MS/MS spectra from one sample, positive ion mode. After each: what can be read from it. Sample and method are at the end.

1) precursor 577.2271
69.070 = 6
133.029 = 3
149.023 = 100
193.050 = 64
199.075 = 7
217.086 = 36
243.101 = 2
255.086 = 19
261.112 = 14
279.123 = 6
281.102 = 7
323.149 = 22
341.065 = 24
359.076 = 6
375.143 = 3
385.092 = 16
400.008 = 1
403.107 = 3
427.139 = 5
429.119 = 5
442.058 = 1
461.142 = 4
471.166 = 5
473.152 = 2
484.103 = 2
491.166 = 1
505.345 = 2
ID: Ion C29H37O12+, likely [M+H]+ of C29H36O12; structure open. Retention time: 15.0 min.
Peaks: 69.070 = C5H9+; 149.023 = C8H5O3+; 193.050 = C10H9O4+; 199.075 = C13H11O2+; 217.086 = C13H13O3+; 255.086 = C12H15O6+; 261.112 = C15H17O4+; 279.123 = C15H19O5+; 281.102 = C14H17O6+; 323.149 = C17H23O6+; 341.065 = C18H13O7+; 359.076 = C18H15O8+; 385.092 = C20H17O8+ (loss of C9H20O4); 427.139 = C23H23O8+ (loss of C6H14O4)

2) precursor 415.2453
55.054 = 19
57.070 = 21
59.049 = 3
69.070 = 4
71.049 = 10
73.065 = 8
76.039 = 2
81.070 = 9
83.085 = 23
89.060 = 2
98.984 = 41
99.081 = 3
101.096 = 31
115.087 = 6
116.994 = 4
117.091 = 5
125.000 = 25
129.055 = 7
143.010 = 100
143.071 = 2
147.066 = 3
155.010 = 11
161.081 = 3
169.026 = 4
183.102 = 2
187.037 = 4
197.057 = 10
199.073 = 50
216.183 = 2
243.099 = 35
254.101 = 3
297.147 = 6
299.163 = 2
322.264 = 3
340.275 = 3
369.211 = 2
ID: Ion C18H40O8P+, likely [M+H]+ of C18H39O8P; structure open. Retention time: 15.0 min.
Peaks: 55.054 = C4H7+; 57.070 = C4H9+; 71.049 = C4H7O+; 73.065 = C4H9O+; 81.070 = C6H9+; 83.085 = C6H11+; 98.984 = H4O4P+; 101.096 = C6H13O+; 117.091 = C6H13O2+; 125.000 = C2H6O4P+; 129.055 = C6H9O3+; 143.010 = C2H8O5P+; 155.010 = C3H8O5P+; 187.037 = C4H12O6P+; 197.057 = C6H14O5P+; 199.073 = C6H16O5P+; 243.099 = C8H20O6P+ (loss of C10H20O2); 297.147 = C12H26O6P+ (loss of C6H14O2)
Chance of each structure for C18H39O8P [M+H]+: bis(2-butoxyethyl) 2-(3-hydroxybutoxy)ethyl phosphate, CCCCOCCOP(=O)(OCCOCCCC)OCCOCCC(C)O: 0.30; bis(2-butoxyethyl) 2-(2-hydroxybutoxy)ethyl phosphate, CCCCOCCOP(=O)(OCCOCCCC)OCCOCC(O)CC (in silico): 0.06; bis(2-butoxyethyl) 2-(4-hydroxybutoxy)ethyl phosphate, CCCCOCCOP(=O)(OCCOCCCC)OCCOCCCCO: 0.05; bis(2-butoxyethyl) 2-(1-hydroxybutoxy)ethyl phosphate, CCCCOCCOP(=O)(OCCOCCCC)OCCOC(O)CCC: 0.05; something else: 0.54

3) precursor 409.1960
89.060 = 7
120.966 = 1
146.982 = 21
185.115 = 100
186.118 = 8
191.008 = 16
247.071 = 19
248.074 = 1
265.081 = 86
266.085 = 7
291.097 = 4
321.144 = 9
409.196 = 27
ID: Tentatively bis[2-(2-butoxyethoxy)ethyl] hydrogen phosphate, CCCCOCCOCCOP(=O)(O)OCCOCCOCCCC (C16H35O8P, [M+Na]+). Retention time: 13.5 min.
Peaks: 89.060 = C4H9O2+; 146.982 = C2H5NaO4P+; 185.115 = C8H18NaO3+; 191.008 = C4H9NaO5P+; 247.071 = C8H17NaO5P+ (loss of C8H18O3); 265.081 = C8H19NaO6P+ (loss of C8H16O2); 321.144 = C12H27NaO6P+ (loss of C4H8O2); 409.196 = C16H35NaO8P+ (precursor)
Chance of each structure for C16H35O8P [M+Na]+: bis[2-(2-butoxyethoxy)ethyl] hydrogen phosphate, CCCCOCCOCCOP(=O)(O)OCCOCCOCCCC: 0.69; something else: 0.31

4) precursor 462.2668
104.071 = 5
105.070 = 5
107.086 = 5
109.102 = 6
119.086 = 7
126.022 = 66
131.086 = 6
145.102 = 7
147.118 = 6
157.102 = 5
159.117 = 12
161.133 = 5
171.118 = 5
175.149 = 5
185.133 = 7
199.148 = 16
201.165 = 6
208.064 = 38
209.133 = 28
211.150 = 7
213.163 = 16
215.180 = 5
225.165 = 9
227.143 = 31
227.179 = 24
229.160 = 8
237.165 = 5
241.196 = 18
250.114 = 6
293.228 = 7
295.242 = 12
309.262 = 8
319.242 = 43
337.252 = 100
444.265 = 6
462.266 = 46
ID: Ion formula probably C26H40NO4S+. Retention time: 13.9 min.
Peaks: 104.071 = C4H10NO2+; 105.070 = C8H9+; 107.086 = C8H11+; 109.102 = C8H13+; 119.086 = C9H11+; 126.022 = C2H8NO3S+; 131.086 = C10H11+; 145.102 = C11H13+; 159.117 = C12H15+; 161.133 = C12H17+; 175.149 = C13H19+; 185.133 = C14H17+; 199.148 = C15H19+; 208.064 = C7H14NO4S+; 209.133 = C16H17+; 213.163 = C16H21+; 227.143 = C16H19O+; 227.179 = C17H23+; 295.242 = C22H31+ (loss of C4H9NO4S); 309.262 = C20H37S+ (loss of C6H3NO4); 319.242 = C24H31+ (loss of C2H9NO4S); 337.252 = C24H33O+ (loss of C2H7NO3S); 462.266 = C26H40NO4S+ (precursor)

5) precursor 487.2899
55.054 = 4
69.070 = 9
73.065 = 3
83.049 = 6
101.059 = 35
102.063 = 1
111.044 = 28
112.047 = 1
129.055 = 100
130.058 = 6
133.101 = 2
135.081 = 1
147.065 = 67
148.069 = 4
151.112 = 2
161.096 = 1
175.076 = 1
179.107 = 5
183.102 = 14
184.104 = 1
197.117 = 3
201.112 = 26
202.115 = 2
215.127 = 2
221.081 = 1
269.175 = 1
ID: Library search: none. Formula candidates: C25H43O9+ (score 0.83, explains 89%). If C25H43O9+: assigned ions: 201.112 C10H17O4+, 183.102 C10H15O3+, 179.107 C11H15O2+, 147.065 C6H11O4+, 129.055 C6H9O3+, 111.044 C6H7O2+, 101.059 C5H9O2+, 83.049 C5H7O+, 69.070 C5H9+, 55.054 C4H7+. Retention time: 14.8 min.

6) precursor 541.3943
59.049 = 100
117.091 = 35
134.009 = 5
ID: Tentatively PPG (9), CC(O)COC(C)COC(C)COC(C)COC(C)COC(C)COC(C)COC(C)COC(C)CO (C27H56O10, [M+H]+). Class: Organooxygen compounds. Retention time: 14.2 min.
Peaks: 59.049 = C3H7O+; 117.091 = C6H13O2+
Chance of each structure for C27H56O10 [M+H]+: PPG (9), CC(O)COC(C)COC(C)COC(C)COC(C)COC(C)COC(C)COC(C)COC(C)CO: 0.68; something else: 0.32

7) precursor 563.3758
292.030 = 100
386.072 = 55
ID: The ion is C27H56NaO10+. This ion alone may not settle the call. Retention time: 14.4 min.

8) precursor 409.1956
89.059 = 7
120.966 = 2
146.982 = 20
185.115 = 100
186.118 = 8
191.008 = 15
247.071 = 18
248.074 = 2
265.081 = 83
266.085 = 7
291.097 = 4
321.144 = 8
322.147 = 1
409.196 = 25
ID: Tentatively bis[2-(2-butoxyethoxy)ethyl] hydrogen phosphate, CCCCOCCOCCOP(=O)(O)OCCOCCOCCCC (C16H35O8P, [M+Na]+). Retention time: 13.5 min.
Peaks: 89.059 = C4H9O2+; 146.982 = C2H5NaO4P+; 185.115 = C8H18NaO3+; 191.008 = C4H9NaO5P+; 247.071 = C8H17NaO5P+ (loss of C8H18O3); 265.081 = C8H19NaO6P+ (loss of C8H16O2); 321.144 = C12H27NaO6P+ (loss of C4H8O2); 409.196 = C16H35NaO8P+ (precursor)
Chance of each structure for C16H35O8P [M+Na]+: bis[2-(2-butoxyethoxy)ethyl] hydrogen phosphate, CCCCOCCOCCOP(=O)(O)OCCOCCOCCCC: 0.69; something else: 0.31

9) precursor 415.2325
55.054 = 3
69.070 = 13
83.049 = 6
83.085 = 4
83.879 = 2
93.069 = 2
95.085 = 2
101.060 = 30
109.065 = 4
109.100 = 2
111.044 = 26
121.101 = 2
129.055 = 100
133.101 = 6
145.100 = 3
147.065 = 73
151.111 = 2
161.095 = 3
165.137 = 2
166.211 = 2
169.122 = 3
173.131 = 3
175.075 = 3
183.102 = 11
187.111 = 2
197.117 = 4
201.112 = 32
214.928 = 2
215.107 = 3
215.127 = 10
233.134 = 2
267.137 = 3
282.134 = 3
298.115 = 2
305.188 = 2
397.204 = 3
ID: Ion C21H35O8+, likely [M+H]+ of C21H34O8; structure open. Retention time: 14.5 min.
Peaks: 69.070 = C5H9+; 83.049 = C5H7O+; 101.060 = C5H9O2+; 111.044 = C6H7O2+; 129.055 = C6H9O3+; 133.101 = C10H13+; 147.065 = C6H11O4+; 183.102 = C10H15O3+; 197.117 = C11H17O3+; 201.112 = C10H17O4+; 215.127 = C11H19O4+

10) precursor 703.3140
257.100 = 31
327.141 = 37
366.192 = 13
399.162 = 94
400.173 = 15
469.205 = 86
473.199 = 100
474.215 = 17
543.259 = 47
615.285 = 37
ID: Ion C31H52NaO16+, likely [M+Na]+ of C31H52O16; structure open. This ion alone may not settle the call. Retention time: 14.4 min.
Peaks: 257.100 = C10H18NaO6+; 327.141 = C14H24NaO7+; 399.162 = C17H28NaO9+; 400.173 = C19H28O9+•; 469.205 = C21H34NaO10+; 473.199 = C20H34NaO11+; 543.259 = C30H39O9+ (loss of CH13NaO7); 615.285 = C26H47O16+ (loss of C5H5Na)

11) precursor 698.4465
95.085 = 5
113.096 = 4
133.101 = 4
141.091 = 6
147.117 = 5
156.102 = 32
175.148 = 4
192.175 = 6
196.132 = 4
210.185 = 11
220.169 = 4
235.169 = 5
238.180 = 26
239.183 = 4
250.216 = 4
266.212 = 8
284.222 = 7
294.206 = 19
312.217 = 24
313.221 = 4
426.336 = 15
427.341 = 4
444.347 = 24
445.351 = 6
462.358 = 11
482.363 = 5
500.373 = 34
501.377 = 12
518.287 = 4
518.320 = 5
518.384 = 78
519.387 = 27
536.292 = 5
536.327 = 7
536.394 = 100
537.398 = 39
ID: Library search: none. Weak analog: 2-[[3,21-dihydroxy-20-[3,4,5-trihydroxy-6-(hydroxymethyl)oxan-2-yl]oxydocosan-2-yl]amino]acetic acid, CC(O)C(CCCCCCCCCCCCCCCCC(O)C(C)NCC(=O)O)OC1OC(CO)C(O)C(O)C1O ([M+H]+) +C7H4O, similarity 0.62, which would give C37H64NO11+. Formula: undetermined. Neutral losses: C6H10O5 to 536.394, C6H12O6 to 518.384. Low-mass fragments fit 156.102 C8H14NO2+, 147.117 C11H15+, 141.091 C8H13O2+, 95.085 C7H11+. Retention time: 13.9 min.

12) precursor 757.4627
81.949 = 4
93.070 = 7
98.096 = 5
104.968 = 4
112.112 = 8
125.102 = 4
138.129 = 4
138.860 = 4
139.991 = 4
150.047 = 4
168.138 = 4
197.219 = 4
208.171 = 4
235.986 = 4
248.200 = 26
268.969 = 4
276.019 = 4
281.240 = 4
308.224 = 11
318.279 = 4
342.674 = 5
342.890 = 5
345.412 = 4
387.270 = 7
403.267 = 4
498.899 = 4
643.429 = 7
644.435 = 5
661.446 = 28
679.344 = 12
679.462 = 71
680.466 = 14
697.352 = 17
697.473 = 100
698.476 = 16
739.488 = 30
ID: Ion formula probably C42H65N2O10+. This scan alone may not settle the call. Retention time: 13.8 min.

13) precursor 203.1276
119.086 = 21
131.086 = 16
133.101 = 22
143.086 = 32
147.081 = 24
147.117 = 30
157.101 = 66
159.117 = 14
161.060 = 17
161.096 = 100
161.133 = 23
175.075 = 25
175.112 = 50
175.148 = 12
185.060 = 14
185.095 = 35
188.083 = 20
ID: Ion formula probably C10H19O4+. Possibly formed in the source. Retention time: 14.8 min.

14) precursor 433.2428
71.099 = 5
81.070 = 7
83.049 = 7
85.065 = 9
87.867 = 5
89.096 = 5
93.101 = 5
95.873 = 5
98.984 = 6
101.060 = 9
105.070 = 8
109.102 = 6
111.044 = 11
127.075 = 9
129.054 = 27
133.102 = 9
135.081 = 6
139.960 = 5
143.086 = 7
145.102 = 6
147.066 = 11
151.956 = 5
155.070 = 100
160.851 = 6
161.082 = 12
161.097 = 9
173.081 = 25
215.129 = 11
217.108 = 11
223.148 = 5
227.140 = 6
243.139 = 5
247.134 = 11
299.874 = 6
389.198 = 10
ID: Ion formula probably C21H37O9+. Retention time: 14.4 min.
Peaks: 81.070 = C6H9+; 83.049 = C5H7O+; 85.065 = C5H9O+; 89.096 = C5H13O+; 101.060 = C5H9O2+; 105.070 = C8H9+; 109.102 = C8H13+; 111.044 = C6H7O2+; 127.075 = C7H11O2+; 129.054 = C6H9O3+; 133.102 = C10H13+; 135.081 = C9H11O+; 143.086 = C11H11+; 155.070 = C8H11O3+; 161.082 = C7H13O4+; 161.097 = C11H13O+; 173.081 = C8H13O4+; 217.108 = C10H17O5+; 223.148 = C17H19+

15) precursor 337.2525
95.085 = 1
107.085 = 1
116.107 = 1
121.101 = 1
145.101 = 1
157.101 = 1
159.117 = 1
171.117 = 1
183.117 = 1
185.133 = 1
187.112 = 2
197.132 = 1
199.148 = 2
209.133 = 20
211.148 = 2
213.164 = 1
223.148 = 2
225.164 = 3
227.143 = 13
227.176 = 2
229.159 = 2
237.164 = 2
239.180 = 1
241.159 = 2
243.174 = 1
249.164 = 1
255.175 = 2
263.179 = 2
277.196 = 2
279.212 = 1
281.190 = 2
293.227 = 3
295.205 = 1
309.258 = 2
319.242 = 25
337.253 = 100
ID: Ion formula probably C24H33O+. Retention time: 14.1 min.
Peaks: 107.085 = C8H11+; 121.101 = C9H13+; 159.117 = C12H15+ (loss of C12H18O); 183.117 = C14H15+ (loss of C10H18O); 185.133 = C14H17+ (loss of C10H16O); 187.112 = C13H15O+ (loss of C11H18); 197.132 = C15H17+ (loss of C9H16O); 199.148 = C15H19+ (loss of C9H14O); 209.133 = C16H17+ (loss of C8H16O); 211.148 = C16H19+ (loss of C8H14O); 213.164 = C16H21+ (loss of C8H12O); 223.148 = C17H19+ (loss of C7H14O); 225.164 = C17H21+ (loss of C7H12O); 227.143 = C16H19O+ (loss of C8H14); 229.159 = C16H21O+ (loss of C8H12); 237.164 = C18H21+ (loss of C6H12O); 239.180 = C18H23+ (loss of C6H10O); 241.159 = C17H21O+ (loss of C7H12); 243.174 = C17H23O+ (loss of C7H10); 249.164 = C19H21+ (loss of C5H12O); 255.175 = C18H23O+ (loss of C6H10); 263.179 = C20H23+ (loss of C4H10O); 277.196 = C21H25+ (loss of C3H8O); 281.190 = C20H25O+ (loss of C4H8); 295.205 = C21H27O+ (loss of C3H6); 309.258 = C23H33+ (loss of CO); 319.242 = C24H31+ (loss of H2O); 337.253 = C24H33O+ (precursor)

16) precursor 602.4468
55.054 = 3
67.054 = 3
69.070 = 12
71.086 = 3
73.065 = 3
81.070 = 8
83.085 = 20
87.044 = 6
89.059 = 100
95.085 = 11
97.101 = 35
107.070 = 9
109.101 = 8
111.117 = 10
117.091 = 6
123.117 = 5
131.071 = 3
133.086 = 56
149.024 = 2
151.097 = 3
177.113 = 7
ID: Ion C29H64NO11+, likely [M+NH4]+ of C29H60O11; structure open. Retention time: 14.0 min.
Peaks: 69.070 = C5H9+; 81.070 = C6H9+; 83.085 = C6H11+; 87.044 = C4H7O2+; 89.059 = C4H9O2+; 95.085 = C7H11+; 97.101 = C7H13+; 107.070 = C4H11O3+; 109.101 = C8H13+; 111.117 = C8H15+; 117.091 = C6H13O2+; 123.117 = C9H15+; 133.086 = C6H13O3+; 177.113 = C8H17O4+
Chance of each structure for C29H60O11 [M+NH4]+: CCCCCCCCCCCCC(OO)OCCOCCOCCOCCOCCOCCOCCOCCO: 0.17; OCCCCCCCCCCCOCCOCCOCCOCCOCCOCCOCCOCCOCCO (in silico): 0.12; CCCCCCCCCC(O)COCCOCCOCCOCCOCCOCCOCCOCCOCCO: 0.07; something else: 0.64

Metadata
Source given for the study: environmental samples
Acquired on: Q Exactive
Preparation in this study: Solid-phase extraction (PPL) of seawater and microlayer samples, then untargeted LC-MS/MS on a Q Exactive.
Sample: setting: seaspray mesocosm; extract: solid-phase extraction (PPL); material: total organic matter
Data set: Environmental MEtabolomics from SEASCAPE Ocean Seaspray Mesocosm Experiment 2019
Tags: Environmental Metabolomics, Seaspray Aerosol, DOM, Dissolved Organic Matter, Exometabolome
